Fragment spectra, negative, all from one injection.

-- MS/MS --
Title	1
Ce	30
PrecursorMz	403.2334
360.4384,251  250.2156,343
231.1399,267  99.0450,313(C5H7O2-)
97.0660,354(C6H9O-)  59.0139,999(C2H3O2-)
Annotation: Tentative composition C20H35O8-. This scan alone may not settle the call. Confidence 0.90. The spectrum may be mixed. RT = 29.9 min

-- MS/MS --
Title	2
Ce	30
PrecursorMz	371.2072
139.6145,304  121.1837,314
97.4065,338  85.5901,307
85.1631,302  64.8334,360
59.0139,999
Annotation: Composition C19H31O7-; not identified further. This scan alone may not settle the call. Some main peaks are unassigned, so the spectrum may be mixed. The spectrum may be mixed. RT = 29.9 min

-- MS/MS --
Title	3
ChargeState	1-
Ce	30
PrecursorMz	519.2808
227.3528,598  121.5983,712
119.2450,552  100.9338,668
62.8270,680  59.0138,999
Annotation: Tentative composition C25H43O11-. This ion alone may not settle the call. Some main peaks are unassigned, so the spectrum may be mixed. The spectrum may be mixed. RT = 29.9 min

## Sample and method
Organism or sample type: Caenorhabditis elegans
Acquired on: Thermo Orbitrap ID-X Tribrid
Study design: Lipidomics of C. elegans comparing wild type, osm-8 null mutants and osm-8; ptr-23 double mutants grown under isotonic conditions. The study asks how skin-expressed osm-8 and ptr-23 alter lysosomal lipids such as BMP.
Genotype: wild type
Medium: NGM plates with OP50, 51 mM NaCl
Material: whole worms (day 1 adults)
Method: negative mode lipidomics, C18
Time: day 1 adult
Data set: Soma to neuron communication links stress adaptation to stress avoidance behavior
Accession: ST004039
